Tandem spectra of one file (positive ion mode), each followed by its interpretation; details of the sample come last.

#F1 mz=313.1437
mass=149.0230; i=1000; ann=C8H5O3+ / mass=91.0551; i=660; ann=C7H7+ / mass=313.1443; i=339; ann=precursor / mass=205.0868; i=290; ann=C12H13O3+ / mass=239.0722; i=49
Interpretation: [M+H]+ of C19H20O4; probably Benzyl butyl phthalate, CCCCOC(=O)c1ccccc1C(=O)OCc1ccccc1 or a near isomer. Class: Benzene and substituted derivatives. Confidence 0.81. Elutes at 1.1 min.
Candidates for C19H20O4 [M+H]+, with the chance of each: Benzyl butyl phthalate, CCCCOC(=O)c1ccccc1C(=O)OCc1ccccc1 (0.45); other (0.55)

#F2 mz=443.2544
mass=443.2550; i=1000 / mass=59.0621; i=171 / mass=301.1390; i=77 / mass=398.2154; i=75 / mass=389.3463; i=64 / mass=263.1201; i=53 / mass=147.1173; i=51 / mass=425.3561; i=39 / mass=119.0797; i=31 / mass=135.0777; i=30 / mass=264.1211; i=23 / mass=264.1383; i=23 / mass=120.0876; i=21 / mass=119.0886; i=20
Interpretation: Small ions: 147.1173 C11H15+. Elutes at 1.1 min.

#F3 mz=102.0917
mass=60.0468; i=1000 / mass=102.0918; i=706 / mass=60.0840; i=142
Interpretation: Best ion formula, uncertain: C5H12NO+. Elutes at 1.1 min.

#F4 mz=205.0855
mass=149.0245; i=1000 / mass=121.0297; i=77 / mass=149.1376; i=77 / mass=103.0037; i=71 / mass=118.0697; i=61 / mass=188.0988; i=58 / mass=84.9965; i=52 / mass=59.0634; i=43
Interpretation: The ion is C12H13O3+. This scan alone may not settle the call. Elutes at 1.1 min.

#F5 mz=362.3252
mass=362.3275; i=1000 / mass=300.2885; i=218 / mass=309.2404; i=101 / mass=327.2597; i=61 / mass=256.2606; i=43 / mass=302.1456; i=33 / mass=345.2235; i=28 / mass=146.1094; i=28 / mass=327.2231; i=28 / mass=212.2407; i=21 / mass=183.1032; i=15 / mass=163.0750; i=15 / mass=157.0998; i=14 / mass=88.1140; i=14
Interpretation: Best ion formula, uncertain: C20H44NO4+. This scan alone may not settle the call. Elutes at 1.1 min.

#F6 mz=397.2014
mass=397.2022; i=1000; ann=precursor / mass=263.1282; i=258; ann=C15H19O4+ / mass=135.0801; i=195; ann=C9H11O+ / mass=119.0855; i=186; ann=C9H11+ / mass=207.1004; i=184 / mass=133.0648; i=87; ann=C9H9O+ / mass=107.0865; i=68; ann=C8H11+ / mass=199.1114; i=43; ann=C14H15O+ / mass=171.1165; i=31; ann=C13H15+ / mass=149.0948; i=30 / mass=145.1002; i=25 / mass=217.1209; i=25 / mass=101.0238; i=24; ann=C4H5O3+ / mass=129.0521; i=23
Interpretation: Best ion formula, uncertain: C24H29O5+. Confidence 0.58. Elutes at 1.1 min.
Candidates for C24H30O6 [M+H-H2O]+, with the chance of each: Dimethyldibenzylidene sorbitol, Cc1ccc(C2OC3COC(c4ccc(C)c(C)c4)OC3C(C(O)CO)O2)cc1C (0.10); Cc1cc(C)cc(C2OC3COC(c4cc(C)cc(C)c4)OC3C(C(O)CO)O2)c1 (0.03); other (0.87)

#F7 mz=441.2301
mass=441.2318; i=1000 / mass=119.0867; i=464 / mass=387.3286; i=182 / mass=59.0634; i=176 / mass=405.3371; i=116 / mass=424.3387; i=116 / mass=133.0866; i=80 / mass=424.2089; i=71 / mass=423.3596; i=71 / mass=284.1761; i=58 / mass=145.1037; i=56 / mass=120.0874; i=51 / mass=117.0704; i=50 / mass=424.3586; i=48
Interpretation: Best ion formula, uncertain: C24H30FN4O3+. Elutes at 1.1 min.

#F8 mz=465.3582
mass=447.3453; i=1000; ann=C28H47O4+ / mass=429.3369; i=610; ann=C28H45O3+ / mass=405.2448; i=391 / mass=405.1664; i=361 / mass=337.1928; i=219 / mass=429.3588; i=139 / mass=447.2932; i=126 / mass=405.3292; i=120 / mass=411.3166; i=91 / mass=405.1850; i=90 / mass=401.3445; i=90 / mass=217.1631; i=66 / mass=159.1147; i=66 / mass=119.0837; i=65
Interpretation: Likely formula C28H48O5 ([M+H]+, ion C28H49O5+). Confidence 0.75. Elutes at 1.1 min.

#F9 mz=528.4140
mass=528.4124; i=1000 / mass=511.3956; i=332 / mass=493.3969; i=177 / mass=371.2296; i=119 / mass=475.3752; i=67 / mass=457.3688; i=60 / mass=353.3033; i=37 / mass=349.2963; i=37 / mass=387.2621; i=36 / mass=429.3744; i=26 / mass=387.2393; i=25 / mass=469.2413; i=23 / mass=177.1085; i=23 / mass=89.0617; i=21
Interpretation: Best ion formula, uncertain: C26H58NO9+. This scan alone may not settle the call. Elutes at 1.1 min.

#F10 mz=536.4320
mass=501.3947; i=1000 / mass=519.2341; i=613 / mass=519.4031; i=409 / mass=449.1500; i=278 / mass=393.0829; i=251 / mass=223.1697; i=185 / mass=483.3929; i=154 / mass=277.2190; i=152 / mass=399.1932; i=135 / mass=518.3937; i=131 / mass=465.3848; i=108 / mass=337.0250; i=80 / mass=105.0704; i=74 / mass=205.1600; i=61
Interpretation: Precursor loses NH3 to 519.4031, H2O + NH3 to 501.3947. Small ions: 105.0704 C8H9+. Elutes at 1.1 min.

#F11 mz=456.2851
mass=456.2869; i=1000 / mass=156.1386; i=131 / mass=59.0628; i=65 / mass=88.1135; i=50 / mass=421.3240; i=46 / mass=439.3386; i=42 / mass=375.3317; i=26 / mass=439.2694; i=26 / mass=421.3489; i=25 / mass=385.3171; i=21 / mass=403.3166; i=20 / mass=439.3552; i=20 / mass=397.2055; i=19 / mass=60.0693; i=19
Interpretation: Small ions: 156.1386 C9H18NO+. Elutes at 1.1 min.

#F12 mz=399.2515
mass=399.2514; i=1000; ann=precursor / mass=299.1623; i=281; ann=C12H28O6P+ / mass=199.0732; i=147; ann=C6H16O5P+ / mass=119.0853; i=72; ann=C9H11+ / mass=265.1376; i=66 / mass=338.9764; i=46 / mass=135.0797; i=42; ann=C9H11O+ / mass=136.0844; i=42 / mass=209.1104; i=42 / mass=207.1034; i=40 / mass=264.1329; i=40 / mass=208.1078; i=40 / mass=317.1182; i=30 / mass=133.0644; i=29; ann=C9H9O+
Interpretation: [M+H]+ of C18H39O7P; probably Tri(butoxyethyl)phosphate, CCCCOCCOP(=O)(OCCOCCCC)OCCOCCCC or a near isomer. Class: Organic phosphoric acids and derivatives. Confidence 0.72. Elutes at 1.2 min.
Candidates for C18H39O7P [M+H]+, with the chance of each: Tri(butoxyethyl)phosphate, CCCCOCCOP(=O)(OCCOCCCC)OCCOCCCC (0.57); tris[1-(2-methylpropoxy)ethyl] phosphate, CC(C)COC(C)OP(=O)(OC(C)OCC(C)C)OC(C)OCC(C)C (0.12); tris(1-propoxypropyl) phosphate, CCCOC(CC)OP(=O)(OC(CC)OCCC)OC(CC)OCCC (0.05); other (0.26)

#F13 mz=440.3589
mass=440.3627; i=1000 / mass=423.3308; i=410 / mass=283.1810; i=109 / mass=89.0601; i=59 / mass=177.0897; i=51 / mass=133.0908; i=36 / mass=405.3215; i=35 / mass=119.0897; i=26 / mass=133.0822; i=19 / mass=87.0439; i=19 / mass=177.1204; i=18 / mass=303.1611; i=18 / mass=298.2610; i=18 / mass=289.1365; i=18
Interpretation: Precursor loses NH3 to 423.3308. Small ions: 89.0601 C4H9O2+. Elutes at 1.2 min.

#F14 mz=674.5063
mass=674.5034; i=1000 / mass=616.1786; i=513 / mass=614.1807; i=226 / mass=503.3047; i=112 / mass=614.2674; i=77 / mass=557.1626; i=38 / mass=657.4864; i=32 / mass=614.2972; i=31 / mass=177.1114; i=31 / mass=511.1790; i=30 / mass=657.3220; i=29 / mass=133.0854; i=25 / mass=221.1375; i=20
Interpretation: Best ion formula, uncertain: C33H72NO12+. Elutes at 1.2 min.

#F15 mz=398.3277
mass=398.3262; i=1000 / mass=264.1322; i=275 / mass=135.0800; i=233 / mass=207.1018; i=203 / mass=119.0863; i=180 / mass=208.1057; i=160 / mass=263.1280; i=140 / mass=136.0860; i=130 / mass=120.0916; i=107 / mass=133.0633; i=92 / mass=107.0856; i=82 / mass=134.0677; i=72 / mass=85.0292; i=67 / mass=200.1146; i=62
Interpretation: Best ion formula, uncertain: C23H44NO4+. Elutes at 1.2 min.

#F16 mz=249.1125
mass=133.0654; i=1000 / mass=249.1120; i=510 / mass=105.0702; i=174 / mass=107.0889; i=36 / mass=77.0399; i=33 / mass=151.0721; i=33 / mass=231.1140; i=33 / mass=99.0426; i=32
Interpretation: Ranked ion formulas (unconfirmed): C14H17O4+ 0.81. The first would be C14H16O4 as [M+H]+. Under C14H17O4+: main product ions: 133.0654 C9H9O+, 105.0702 C8H9+. Elutes at 1.3 min.

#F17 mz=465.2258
mass=465.2251; i=1000; ann=precursor / mass=405.1680; i=352; ann=C23H26NaO5+ / mass=448.1599; i=55 / mass=429.3432; i=44 / mass=392.1132; i=40 / mass=447.3439; i=26 / mass=448.1808; i=20 / mass=412.3336; i=16 / mass=336.0504; i=14 / mass=233.1234; i=12 / mass=411.3162; i=12 / mass=401.3384; i=12 / mass=391.1036; i=11 / mass=133.0618; i=11
Interpretation: Best ion formula, uncertain: C26H34NaO6+. This ion alone may not settle the call. Confidence 0.76. Elutes at 1.3 min.

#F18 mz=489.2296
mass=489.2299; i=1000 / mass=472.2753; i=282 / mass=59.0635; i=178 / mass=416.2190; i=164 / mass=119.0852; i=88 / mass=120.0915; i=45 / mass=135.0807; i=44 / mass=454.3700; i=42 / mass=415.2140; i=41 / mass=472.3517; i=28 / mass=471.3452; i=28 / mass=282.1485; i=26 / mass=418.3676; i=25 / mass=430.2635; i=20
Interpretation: Small ions: 135.0807 C9H11O+, 119.0852 C9H11+. Elutes at 1.3 min.

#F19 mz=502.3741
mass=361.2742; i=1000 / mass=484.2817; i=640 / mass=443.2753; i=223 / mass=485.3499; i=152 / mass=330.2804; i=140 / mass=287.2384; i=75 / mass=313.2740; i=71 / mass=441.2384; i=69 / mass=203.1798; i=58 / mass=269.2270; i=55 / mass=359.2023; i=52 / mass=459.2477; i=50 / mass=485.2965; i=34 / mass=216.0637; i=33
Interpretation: Best ion formula, uncertain: C27H52NO7+. This scan alone may not settle the call. Elutes at 1.4 min.

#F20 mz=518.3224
mass=518.3225; i=1000; ann=precursor / mass=459.2490; i=518; ann=C21H41NaO7P+ / mass=313.2739; i=141; ann=C19H37O3+ / mass=146.9816; i=88; ann=C2H5NaO4P+ / mass=104.1069; i=20
Interpretation: Tentatively the lipid LPC 16:0 (C24H50NO7P, [M+Na]+). Confidence 0.63. Elutes at 1.5 min.

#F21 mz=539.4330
mass=521.4181; i=1000; ann=C32H57O5+ / mass=539.4310; i=555; ann=precursor / mass=503.4093; i=301; ann=C32H55O4+ / mass=522.4248; i=158 / mass=485.4098; i=124 / mass=504.4047; i=112 / mass=379.2857; i=104; ann=C23H39O4+ / mass=391.3604; i=83 / mass=504.4248; i=83 / mass=467.3918; i=81 / mass=468.4019; i=59 / mass=393.3014; i=54; ann=C24H41O4+ / mass=223.1641; i=51 / mass=261.1100; i=50
Interpretation: Best ion formula, uncertain: C32H59O6+. This scan alone may not settle the call. Confidence 0.62. Elutes at 1.5 min.

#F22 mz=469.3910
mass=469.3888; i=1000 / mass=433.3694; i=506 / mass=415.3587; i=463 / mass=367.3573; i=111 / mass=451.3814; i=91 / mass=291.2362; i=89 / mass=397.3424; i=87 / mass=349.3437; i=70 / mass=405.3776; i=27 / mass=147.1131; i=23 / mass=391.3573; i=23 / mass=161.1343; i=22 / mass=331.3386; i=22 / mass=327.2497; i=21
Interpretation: Ranked ion formulas (unconfirmed): C28H53O5+ 0.90. The first would be C28H52O5 as [M+H]+. Under C28H53O5+: main product ions: 433.3694 C28H49O3+, 415.3587 C28H47O2+, 391.3573 C26H47O2+, 367.3573 C24H47O2+. Precursor loses H2O to 451.3814, 2 H2O to 433.3694, 3 H2O to 415.3587. Elutes at 1.5 min.

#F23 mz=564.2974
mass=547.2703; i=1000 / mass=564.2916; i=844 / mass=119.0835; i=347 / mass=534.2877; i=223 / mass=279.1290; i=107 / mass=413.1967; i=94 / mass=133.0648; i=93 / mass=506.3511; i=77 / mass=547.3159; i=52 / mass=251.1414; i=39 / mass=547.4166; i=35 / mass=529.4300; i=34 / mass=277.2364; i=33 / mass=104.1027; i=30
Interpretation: Ranked ion formulas (unconfirmed): C28H47NNaO7S+ 0.37. Precursor loses NH3 to 547.2703, CH2O to 534.2877. Elutes at 1.5 min.

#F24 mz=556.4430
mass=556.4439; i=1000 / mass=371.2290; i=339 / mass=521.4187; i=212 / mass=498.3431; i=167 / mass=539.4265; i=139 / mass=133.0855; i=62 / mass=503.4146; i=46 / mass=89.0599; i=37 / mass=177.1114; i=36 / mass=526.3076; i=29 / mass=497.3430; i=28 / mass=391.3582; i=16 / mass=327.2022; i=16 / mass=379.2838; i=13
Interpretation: Tentatively Octaethylene glycol monododecyl ether, CCCCCCCCCCCCOCCOCCOCCOCCOCCOCCOCCOCCO or a related isomer (C28H58O9, [M+NH4]+). Elutes at 1.6 min.

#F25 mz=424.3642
mass=424.3630; i=1000; ann=precursor / mass=239.1488; i=927; ann=C10H23O6+ / mass=407.3364; i=512; ann=C22H47O6+ / mass=133.0860; i=182 / mass=89.0607; i=108 / mass=177.1129; i=61 / mass=195.1231; i=29
Interpretation: [M+NH4]+ of C22H46O6; probably Laureth-5, CCCCCCCCCCCCOCCOCCOCCOCCOCCO or a near isomer. Class: Organooxygen compounds. Confidence 0.78. Elutes at 1.7 min.
Candidates for C22H46O6 [M+NH4]+, with the chance of each: Laureth-5, CCCCCCCCCCCCOCCOCCOCCOCCOCCO (0.78); CCCCCCCCCCC(C)OCCOCCOCCOCCOCCO (0.04); other (0.18)

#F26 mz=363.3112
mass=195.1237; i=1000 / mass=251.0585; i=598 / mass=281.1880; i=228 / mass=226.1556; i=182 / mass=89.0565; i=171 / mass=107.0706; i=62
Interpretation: The ion is C20H43O5+. This scan alone may not settle the call. Elutes at 1.8 min.

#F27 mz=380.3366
mass=195.1223; i=1000; ann=C8H19O5+ / mass=363.3102; i=918; ann=C20H43O5+ / mass=380.3378; i=511; ann=precursor / mass=133.0857; i=165 / mass=89.0600; i=149 / mass=102.1287; i=59 / mass=177.1120; i=55 / mass=151.0976; i=34
Interpretation: [M+NH4]+ of C20H42O5; probably 3,6,9,12-Tetraoxatetracosan-1-ol, CCCCCCCCCCCCOCCOCCOCCOCCO or a near isomer. Class: Organooxygen compounds. Confidence 0.79. Elutes at 1.8 min.
Candidates for C20H42O5 [M+NH4]+, with the chance of each: 3,6,9,12-Tetraoxatetracosan-1-ol, CCCCCCCCCCCCOCCOCCOCCOCCO (0.79); 2-[2-[2-[2-(3-methylundecoxy)ethoxy]ethoxy]ethoxy]ethanol, CCCCCCCCC(C)CCOCCOCCOCCOCCO (0.04); other (0.17)

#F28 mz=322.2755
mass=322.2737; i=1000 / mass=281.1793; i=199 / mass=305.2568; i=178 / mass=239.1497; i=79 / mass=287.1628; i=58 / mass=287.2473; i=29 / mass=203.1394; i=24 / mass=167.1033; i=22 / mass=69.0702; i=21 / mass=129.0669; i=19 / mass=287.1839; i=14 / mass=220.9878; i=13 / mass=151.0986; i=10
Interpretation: The ion is C20H36NO2+. This scan alone may not settle the call. Elutes at 1.8 min.

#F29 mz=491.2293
mass=435.1692; i=1000; ann=C19H33O7P2+ / mass=229.0018; i=342; ann=C5H11O6P2+ / mass=491.2293; i=272; ann=precursor / mass=183.0418; i=141 / mass=379.1093; i=97 / mass=165.0291; i=85 / mass=435.2161; i=36
Interpretation: Best ion formula, uncertain: C23H41O7P2+. Class: Benzene and substituted derivatives. Confidence 0.59. Elutes at 1.8 min.

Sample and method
Run type: pooled QC
Study: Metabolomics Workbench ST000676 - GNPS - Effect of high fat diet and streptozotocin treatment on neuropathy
Keywords: Metabolomics Workbench, ST000676, MS analysis
Repository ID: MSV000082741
